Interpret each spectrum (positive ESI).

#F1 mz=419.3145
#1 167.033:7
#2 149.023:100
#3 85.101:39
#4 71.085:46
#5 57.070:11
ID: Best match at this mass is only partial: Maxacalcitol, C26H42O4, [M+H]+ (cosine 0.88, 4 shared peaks). Formula candidates: C26H43O4+ (66% of fragment height). If right, neutral C26H42O4, [M+H]+. Assuming C26H43O4+: main product ions: 167.033 C8H7O4+, 149.023 C8H5O3+, 85.101 C6H13+, 71.085 C5H11+, 57.070 C4H9+. Elutes at 701 s.

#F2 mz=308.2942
#1 308.294:93 precursor
#2 291.267:100 C20H35O+ loss of NH3
#3 273.257:75 C20H33+ loss of H2O + NH3
#4 161.132:12 C12H17+
#5 147.116:13 C11H15+
#6 137.132:12 C10H17+
#7 135.116:13 C10H15+
#8 133.101:12 C10H13+
#9 123.116:15 C9H15+
#10 109.101:22 C8H13+
#11 97.101:17 C7H13+
#12 95.085:26 C7H11+
#13 83.085:13 C6H11+
#14 81.069:18 C6H9+
ID: Tentatively the lipid FA 20:2 amide (C20H37NO, [M+H]+). Elutes at 675 s.

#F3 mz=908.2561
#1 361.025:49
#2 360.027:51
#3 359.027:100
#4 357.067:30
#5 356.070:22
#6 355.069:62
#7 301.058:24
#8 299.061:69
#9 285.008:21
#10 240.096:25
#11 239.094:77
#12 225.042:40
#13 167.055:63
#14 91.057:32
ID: Reads as siloxane background ion. Elutes at 708 s.

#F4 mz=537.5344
#1 299.305:21 C18H39N2O+
#2 282.278:100 C18H36NO+
#3 281.294:21 C18H37N2+
ID: Likely N-[2-(hexadecanoylamino)ethyl]hexadecanamide, CCCCCCCCCCCCCCCC(=O)NCCNC(=O)CCCCCCCCCCCCCCC or a close isomer (C34H68N2O2, [M+H]+). Likely class: Fatty Acyls. Elutes at 661 s.
Chance of each structure for C34H68N2O2 [M+H]+: N-[2-(hexadecanoylamino)ethyl]hexadecanamide, CCCCCCCCCCCCCCCC(=O)NCCNC(=O)CCCCCCCCCCCCCCC 73%; 2-hexyl-N-[2-(2-hexyldecanoylamino)ethyl]decanamide, CCCCCCCCC(CCCCCC)C(=O)NCCNC(=O)C(CCCCCC)CCCCCCCC 4%; not listed 23%

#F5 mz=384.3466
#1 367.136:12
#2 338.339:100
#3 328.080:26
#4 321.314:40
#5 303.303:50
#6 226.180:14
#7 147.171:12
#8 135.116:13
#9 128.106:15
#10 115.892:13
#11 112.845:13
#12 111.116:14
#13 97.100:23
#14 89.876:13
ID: Likely formula C23H45NO3 ([M+H]+, ion C23H46NO3+). Elutes at 664 s.

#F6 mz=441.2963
#1 441.295:100 precursor
#2 426.993:1
#3 373.160:3
#4 356.249:1
#5 340.038:1
#6 329.172:2
#7 326.977:1
#8 315.155:23 C17H24NaO4+
#9 282.196:1
#10 189.015:2 C8H6NaO4+
#11 171.005:4
#12 169.100:1 C13H13+
#13 160.178:1
#14 97.987:1
ID: Likely formula C26H42O4 ([M+Na]+, ion C26H42NaO4+). Likely class: Benzene and substituted derivatives. A better scan would help confirm this. Elutes at 715 s.
Chance of each structure for C26H42O4 [M+Na]+: Diisononyl phthalate, CC(C)CCCCCCOC(=O)c1ccccc1C(=O)OCCCCCCC(C)C 30%; Bis(3,5,5-trimethylhexyl) phthalate, CC(CCOC(=O)c1ccccc1C(=O)OCCC(C)CC(C)(C)C)CC(C)(C)C 6%; not listed 64%

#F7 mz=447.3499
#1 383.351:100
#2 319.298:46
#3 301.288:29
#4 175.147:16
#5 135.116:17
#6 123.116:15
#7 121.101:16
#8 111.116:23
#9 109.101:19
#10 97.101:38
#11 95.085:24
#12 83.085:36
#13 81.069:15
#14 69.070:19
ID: Formula candidates: C25H51O4S+ (87% of fragment height). Fragments with one fitting formula: 135.116 C10H15+, 123.116 C9H15+, 121.101 C9H13+, 109.101 C8H13+, 97.101 C7H13+, 95.085 C7H11+, 83.085 C6H11+, 81.069 C6H9+, 69.070 C5H9+. Elutes at 673 s.

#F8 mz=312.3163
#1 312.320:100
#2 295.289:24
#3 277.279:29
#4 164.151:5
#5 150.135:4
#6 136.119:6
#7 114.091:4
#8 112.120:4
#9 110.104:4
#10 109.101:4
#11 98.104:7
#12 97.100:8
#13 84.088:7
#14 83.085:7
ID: Mass differences fit NH3 to 295.289, H2O + NH3 to 277.279. Fragments with one fitting formula: 109.101 C8H13+, 83.085 C6H11+. Elutes at 677 s.

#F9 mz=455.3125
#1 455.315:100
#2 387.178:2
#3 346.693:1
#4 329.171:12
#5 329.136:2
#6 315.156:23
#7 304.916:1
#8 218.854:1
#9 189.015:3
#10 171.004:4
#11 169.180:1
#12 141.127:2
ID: Formula candidates: C22H48O7P+ (54% of fragment height). If right, neutral C22H47O7P, [M+H]+. Assuming C22H48O7P+: main product ions: 329.171 C13H30O7P+, 315.156 C12H28O7P+, 189.015 C3H10O7P+, 171.004 C3H8O6P+, 141.127 C9H17O+. Elutes at 718 s.

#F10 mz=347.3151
#1 336.001:8
#2 331.990:8
#3 315.231:8
#4 303.996:8
#5 279.995:8
#6 151.096:49 C6H15O4+
#7 135.116:8 C10H15+
#8 133.085:23
#9 107.070:15 C4H11O3+
#10 89.059:100
#11 85.101:19 C6H13+
#12 71.085:27 C5H11+
#13 69.070:7 C5H9+
#14 57.070:12 C4H9+
ID: Tentatively 2-[2-(2-tetradecoxyethoxy)ethoxy]ethanol, CCCCCCCCCCCCCCOCCOCCOCCO or a related isomer (C20H42O4, [M+H]+). Likely class: Organooxygen compounds. Elutes at 654 s.
Chance of each structure for C20H42O4 [M+H]+: 2-[2-(2-tetradecoxyethoxy)ethoxy]ethanol, CCCCCCCCCCCCCCOCCOCCOCCO 68%; not listed 32%

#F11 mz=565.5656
#1 327.336:20 C20H43N2O+
#2 310.309:100 C20H40NO+
#3 309.325:20 C20H41N2+
#4 299.305:23 C18H39N2O+
#5 282.278:98 C18H36NO+
#6 281.294:21 C18H37N2+
ID: Likely N-[2-(hexadecanoylamino)ethyl]octadecanamide, CCCCCCCCCCCCCCCCCC(=O)NCCNC(=O)CCCCCCCCCCCCCCC or a close isomer (C36H72N2O2, [M+H]+). Elutes at 729 s.
Chance of each structure for C36H72N2O2 [M+H]+: N-[2-(hexadecanoylamino)ethyl]octadecanamide, CCCCCCCCCCCCCCCCCC(=O)NCCNC(=O)CCCCCCCCCCCCCCC 73%; not listed 27%

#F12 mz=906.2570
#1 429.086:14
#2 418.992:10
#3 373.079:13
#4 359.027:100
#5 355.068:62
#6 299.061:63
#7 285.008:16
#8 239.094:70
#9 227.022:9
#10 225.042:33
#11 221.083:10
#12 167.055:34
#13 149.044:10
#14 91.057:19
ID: Reads as siloxane background ion. Elutes at 707 s.

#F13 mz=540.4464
#1 327.201:9
#2 256.263:6 C16H34NO+
#3 177.112:27
#4 133.086:100
#5 130.086:8
#6 117.091:7 C6H13O2+
#7 107.070:12 C4H11O3+
#8 97.101:8 C7H13+
#9 89.059:100
#10 88.047:12
#11 87.044:47 C4H7O2+
#12 85.101:15 C6H13+
#13 71.085:27 C5H11+
#14 57.070:9 C4H9+
ID: Tentatively CCCCCCCCCCCCCCOCCOCCOCCOCCOCCOCCOCCO or a related isomer (C28H58O8, [M+NH4]+). Likely class: Organooxygen compounds. Elutes at 651 s.
Chance of each structure for C28H58O8 [M+NH4]+: CCCCCCCCCCCCCCOCCOCCOCCOCCOCCOCCOCCO 57%; not listed 43%

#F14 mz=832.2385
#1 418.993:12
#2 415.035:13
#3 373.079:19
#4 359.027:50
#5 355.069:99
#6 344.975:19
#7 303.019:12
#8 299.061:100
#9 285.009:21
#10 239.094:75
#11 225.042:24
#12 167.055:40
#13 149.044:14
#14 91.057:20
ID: Reads as siloxane background ion. Elutes at 728 s.

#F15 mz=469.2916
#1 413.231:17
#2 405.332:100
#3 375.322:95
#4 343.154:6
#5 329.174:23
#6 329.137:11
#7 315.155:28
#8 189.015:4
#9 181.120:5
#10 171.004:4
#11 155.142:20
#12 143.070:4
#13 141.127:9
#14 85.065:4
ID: Fragments with one fitting formula: 155.142 C10H19O+, 141.127 C9H17O+. Elutes at 672 s.

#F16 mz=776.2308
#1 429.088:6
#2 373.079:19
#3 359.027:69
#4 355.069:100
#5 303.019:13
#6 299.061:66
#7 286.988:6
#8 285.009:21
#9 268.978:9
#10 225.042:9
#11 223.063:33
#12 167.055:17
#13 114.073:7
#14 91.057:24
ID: Reads as siloxane background ion. Elutes at 727 s.

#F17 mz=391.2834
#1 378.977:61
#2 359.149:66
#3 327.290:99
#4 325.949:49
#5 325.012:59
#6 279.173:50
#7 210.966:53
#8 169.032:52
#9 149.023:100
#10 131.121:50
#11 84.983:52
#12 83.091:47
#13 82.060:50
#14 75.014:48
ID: Likely formula C24H38O4 ([M+H]+, ion C24H39O4+). Elutes at 686 s.

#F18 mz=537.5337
#1 299.304:22 C18H39N2O+
#2 282.278:100 C18H36NO+
#3 281.294:20 C18H37N2+
ID: Likely N-[2-(hexadecanoylamino)ethyl]hexadecanamide, CCCCCCCCCCCCCCCC(=O)NCCNC(=O)CCCCCCCCCCCCCCC or a close isomer (C34H68N2O2, [M+H]+). Likely class: Fatty Acyls. Elutes at 708 s.
Chance of each structure for C34H68N2O2 [M+H]+: N-[2-(hexadecanoylamino)ethyl]hexadecanamide, CCCCCCCCCCCCCCCC(=O)NCCNC(=O)CCCCCCCCCCCCCCC 73%; 2-hexyl-N-[2-(2-hexyldecanoylamino)ethyl]decanamide, CCCCCCCCC(CCCCCC)C(=O)NCCNC(=O)C(CCCCCC)CCCCCCCC 4%; not listed 23%

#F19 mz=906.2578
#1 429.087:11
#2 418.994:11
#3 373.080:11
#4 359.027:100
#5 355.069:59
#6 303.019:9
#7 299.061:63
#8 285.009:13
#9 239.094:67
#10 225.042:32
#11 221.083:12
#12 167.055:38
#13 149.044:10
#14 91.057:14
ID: Reads as siloxane background ion. Elutes at 731 s.

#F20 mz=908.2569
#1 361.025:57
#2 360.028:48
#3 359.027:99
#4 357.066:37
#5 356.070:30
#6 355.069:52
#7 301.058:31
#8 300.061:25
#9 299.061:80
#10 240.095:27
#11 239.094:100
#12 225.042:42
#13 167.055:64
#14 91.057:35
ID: Reads as siloxane background ion. Elutes at 729 s.

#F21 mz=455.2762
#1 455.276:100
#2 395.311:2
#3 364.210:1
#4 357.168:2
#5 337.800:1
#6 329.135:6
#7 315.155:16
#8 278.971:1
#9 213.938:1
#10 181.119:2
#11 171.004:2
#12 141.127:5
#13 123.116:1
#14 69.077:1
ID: Formula candidates: C21H44O8P+ (39% of fragment height). Fragments with one fitting formula: 141.127 C9H17O+, 123.116 C9H15+. Elutes at 670 s.

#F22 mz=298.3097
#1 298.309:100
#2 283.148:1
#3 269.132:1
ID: Ion formula probably C19H40NO+. A better scan would help confirm this. Elutes at 689 s.

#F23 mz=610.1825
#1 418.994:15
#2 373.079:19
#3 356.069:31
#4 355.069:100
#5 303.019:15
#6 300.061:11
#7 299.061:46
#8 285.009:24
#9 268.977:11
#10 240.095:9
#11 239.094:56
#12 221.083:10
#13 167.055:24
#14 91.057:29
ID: Reads as siloxane background ion. Elutes at 696 s.

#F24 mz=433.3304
#1 167.033:5 C8H7O4+
#2 149.023:100 C8H5O3+
#3 85.101:56 C6H13+
#4 71.085:56 C5H11+
#5 57.070:15 C4H9+
ID: Likely formula C27H44O4 ([M+H]+, ion C27H45O4+). Likely class: Benzene and substituted derivatives. Elutes at 720 s.
Chance of each structure for C27H44O4 [M+H]+: CC(C)CCCCCCCOC(=O)c1ccccc1C(=O)OCCCCCCC(C)C 14%; 2-O-decyl 1-O-nonyl benzene-1,2-dicarboxylate, CCCCCCCCCCOC(=O)c1ccccc1C(=O)OCCCCCCCCC 9%; not listed 77%

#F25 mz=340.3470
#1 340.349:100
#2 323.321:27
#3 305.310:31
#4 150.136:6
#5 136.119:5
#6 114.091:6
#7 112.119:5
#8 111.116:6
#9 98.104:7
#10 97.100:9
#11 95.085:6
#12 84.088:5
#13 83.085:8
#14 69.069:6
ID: Mass differences fit NH3 to 323.321, H2O + NH3 to 305.310. Fragments with one fitting formula: 114.091 C6H12NO+, 111.116 C8H15+, 97.100 C7H13+, 95.085 C7H11+, 83.085 C6H11+, 69.069 C5H9+. Elutes at 723 s.

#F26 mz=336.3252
#1 336.325:75 precursor
#2 319.298:100 C22H39O+ loss of NH3
#3 301.288:66 C22H37+ loss of H2O + NH3
#4 149.132:12 C11H17+
#5 135.116:15 C10H15+
#6 123.116:18 C9H15+
#7 121.101:13 C9H13+
#8 114.091:13 C6H12NO+
#9 111.116:13 C8H15+
#10 109.101:25 C8H13+
#11 97.101:19 C7H13+
#12 95.085:26 C7H11+
#13 83.085:15 C6H11+
#14 81.069:19 C6H9+
ID: The ion is C22H42NO+. Elutes at 696 s.

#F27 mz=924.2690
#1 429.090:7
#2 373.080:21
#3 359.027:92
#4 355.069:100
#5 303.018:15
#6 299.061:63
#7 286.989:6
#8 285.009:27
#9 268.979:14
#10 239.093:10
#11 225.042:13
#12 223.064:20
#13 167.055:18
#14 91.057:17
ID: Reads as siloxane background ion. Elutes at 660 s.

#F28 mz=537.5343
#1 299.305:29 C18H39N2O+
#2 282.278:100 C18H36NO+
#3 281.294:22 C18H37N2+
ID: Likely N-[2-(hexadecanoylamino)ethyl]hexadecanamide, CCCCCCCCCCCCCCCC(=O)NCCNC(=O)CCCCCCCCCCCCCCC or a close isomer (C34H68N2O2, [M+H]+). Elutes at 739 s.
Chance of each structure for C34H68N2O2 [M+H]+: N-[2-(hexadecanoylamino)ethyl]hexadecanamide, CCCCCCCCCCCCCCCC(=O)NCCNC(=O)CCCCCCCCCCCCCCC 73%; 2-hexyl-N-[2-(2-hexyldecanoylamino)ethyl]decanamide, CCCCCCCCC(CCCCCC)C(=O)NCCNC(=O)C(CCCCCC)CCCCCCCC 4%; not listed 23%

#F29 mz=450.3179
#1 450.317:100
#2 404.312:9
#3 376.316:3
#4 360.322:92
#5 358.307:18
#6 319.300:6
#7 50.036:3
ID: Formula candidates: C24H45NNaO5+ (68% of fragment height). Elutes at 684 s.

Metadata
Source given for the study: environmental samples
Instrument: Q Exactive
Sample: material: deep seawater dissolved organic matter; setting: Station M, Pacific, deep water (>500 m)
Project: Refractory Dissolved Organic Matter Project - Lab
Keywords: dissolved organic matter
MassIVE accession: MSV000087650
